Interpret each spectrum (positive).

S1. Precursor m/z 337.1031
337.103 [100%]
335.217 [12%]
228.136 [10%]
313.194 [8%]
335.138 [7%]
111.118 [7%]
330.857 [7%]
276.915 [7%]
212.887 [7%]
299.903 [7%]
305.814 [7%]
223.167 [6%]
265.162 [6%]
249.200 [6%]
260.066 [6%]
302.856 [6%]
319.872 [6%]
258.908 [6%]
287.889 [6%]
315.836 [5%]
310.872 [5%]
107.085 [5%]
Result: Best ion formula, uncertain: C18H18NaO5+. This scan alone may not settle the call. Elutes at 610 s.

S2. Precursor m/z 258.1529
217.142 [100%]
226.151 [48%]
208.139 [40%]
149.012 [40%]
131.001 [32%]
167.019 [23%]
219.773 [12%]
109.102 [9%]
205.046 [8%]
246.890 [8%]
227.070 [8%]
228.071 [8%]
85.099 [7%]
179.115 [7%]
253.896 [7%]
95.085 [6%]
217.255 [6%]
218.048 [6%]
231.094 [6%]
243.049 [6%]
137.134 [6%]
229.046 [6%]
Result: By mass alone: 109.102 C8H13+, 95.085 C7H11+. No formula scored well. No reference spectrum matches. Elutes at 624 s.

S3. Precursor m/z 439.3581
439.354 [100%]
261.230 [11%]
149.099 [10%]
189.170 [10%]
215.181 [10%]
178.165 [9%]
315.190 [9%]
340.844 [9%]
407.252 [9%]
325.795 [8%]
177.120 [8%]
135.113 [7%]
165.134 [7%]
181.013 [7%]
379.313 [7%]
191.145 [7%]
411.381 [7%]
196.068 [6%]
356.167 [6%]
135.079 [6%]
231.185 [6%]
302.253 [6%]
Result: Best ion formula, uncertain: C30H47O2+. Elutes at 668 s.

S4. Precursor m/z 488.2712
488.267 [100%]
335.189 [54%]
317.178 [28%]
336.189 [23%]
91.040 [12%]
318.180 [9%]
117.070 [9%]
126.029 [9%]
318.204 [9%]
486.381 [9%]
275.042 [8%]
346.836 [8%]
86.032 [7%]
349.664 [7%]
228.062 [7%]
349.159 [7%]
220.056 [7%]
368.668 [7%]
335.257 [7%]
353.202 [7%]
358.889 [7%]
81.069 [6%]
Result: By mass alone: 117.070 C9H9+. No formula scored well. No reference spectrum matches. Elutes at 675 s.

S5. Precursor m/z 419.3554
153.055 [100%] "C8H9O3+"
419.355 [56%] "C27H47O3+ precursor"
125.058 [26%]
126.063 [8%]
355.812 [7%]
284.813 [7%]
325.838 [7%]
334.974 [6%]
404.878 [6%]
210.998 [6%]
262.807 [6%]
328.895 [6%]
107.966 [6%]
335.246 [6%]
390.102 [6%]
195.086 [5%]
288.027 [5%]
308.909 [5%]
376.162 [5%]
80.949 [5%]
155.052 [5%]
390.072 [5%]
Result: Best ion formula, uncertain: C27H47O3+. This scan alone may not settle the call. Elutes at 742 s.

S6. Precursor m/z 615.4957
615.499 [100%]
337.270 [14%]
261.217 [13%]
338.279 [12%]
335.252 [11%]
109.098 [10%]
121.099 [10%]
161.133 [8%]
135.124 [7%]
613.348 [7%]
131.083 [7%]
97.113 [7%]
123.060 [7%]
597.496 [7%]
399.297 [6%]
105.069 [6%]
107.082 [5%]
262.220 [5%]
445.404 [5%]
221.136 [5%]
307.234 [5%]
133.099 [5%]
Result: The ion is C39H67O5+. This scan alone may not settle the call. Elutes at 754 s.

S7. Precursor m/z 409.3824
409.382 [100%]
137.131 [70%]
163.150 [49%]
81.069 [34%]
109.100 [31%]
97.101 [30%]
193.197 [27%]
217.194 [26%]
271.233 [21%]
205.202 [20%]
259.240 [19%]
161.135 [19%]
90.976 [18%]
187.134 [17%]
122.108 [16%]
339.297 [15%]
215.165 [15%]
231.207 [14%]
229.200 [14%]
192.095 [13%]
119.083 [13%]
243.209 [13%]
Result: Best ion formula, uncertain: C30H49+. Elutes at 778 s.

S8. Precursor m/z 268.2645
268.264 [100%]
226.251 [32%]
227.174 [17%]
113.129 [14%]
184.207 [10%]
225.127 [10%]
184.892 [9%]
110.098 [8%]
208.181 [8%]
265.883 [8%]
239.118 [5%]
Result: Best ion formula, uncertain: C17H34NO+. This scan alone may not settle the call. Elutes at 788 s.

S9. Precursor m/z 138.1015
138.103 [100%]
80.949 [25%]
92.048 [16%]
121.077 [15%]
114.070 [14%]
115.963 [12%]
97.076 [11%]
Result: Best ion formula, uncertain: C7H12N3+. This scan alone may not settle the call. Elutes at 800 s.

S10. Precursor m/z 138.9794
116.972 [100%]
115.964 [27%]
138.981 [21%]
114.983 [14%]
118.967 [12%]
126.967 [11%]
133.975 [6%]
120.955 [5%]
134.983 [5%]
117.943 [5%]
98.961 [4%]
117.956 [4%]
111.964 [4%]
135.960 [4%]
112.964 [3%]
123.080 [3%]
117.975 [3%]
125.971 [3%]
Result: Reads as inorganic or metal-containing ion. Elutes at 879 s.

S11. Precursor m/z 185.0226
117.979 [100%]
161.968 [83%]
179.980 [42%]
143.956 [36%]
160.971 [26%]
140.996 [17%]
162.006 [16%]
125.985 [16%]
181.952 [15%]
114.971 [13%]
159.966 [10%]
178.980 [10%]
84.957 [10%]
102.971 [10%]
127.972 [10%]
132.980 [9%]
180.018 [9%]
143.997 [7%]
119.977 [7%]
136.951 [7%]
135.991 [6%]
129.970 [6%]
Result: Reads as inorganic or metal-containing ion. Elutes at 884 s.

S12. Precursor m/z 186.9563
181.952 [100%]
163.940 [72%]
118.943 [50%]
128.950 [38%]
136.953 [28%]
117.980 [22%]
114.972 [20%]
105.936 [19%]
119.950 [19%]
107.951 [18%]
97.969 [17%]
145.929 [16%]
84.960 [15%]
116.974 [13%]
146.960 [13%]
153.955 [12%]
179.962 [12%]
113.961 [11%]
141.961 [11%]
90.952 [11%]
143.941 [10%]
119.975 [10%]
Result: Reads as inorganic or metal-containing ion. Elutes at 901 s.

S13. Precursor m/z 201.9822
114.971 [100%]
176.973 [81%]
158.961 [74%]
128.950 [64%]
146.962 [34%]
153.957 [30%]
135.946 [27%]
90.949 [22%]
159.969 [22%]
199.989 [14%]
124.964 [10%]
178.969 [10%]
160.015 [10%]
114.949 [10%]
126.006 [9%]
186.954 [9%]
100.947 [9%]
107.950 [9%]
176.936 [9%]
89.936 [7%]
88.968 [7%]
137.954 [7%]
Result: Ranked ion formulas (unconfirmed): C6H4NO5S+ (48% of fragment height). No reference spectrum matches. Elutes at 901 s.

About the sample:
Source: Citrus sinensis
Mass spectrometer: maXis 4G
Preparation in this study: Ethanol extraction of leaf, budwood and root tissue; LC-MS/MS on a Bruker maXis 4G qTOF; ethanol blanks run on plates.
Health: Survivor
Setting: orchard grove
Material: Leaf
Strain: Parson Brown scion
Genotype: rootstock Sour Orange
Extract: ethanol
Disease rating: 1.5
Data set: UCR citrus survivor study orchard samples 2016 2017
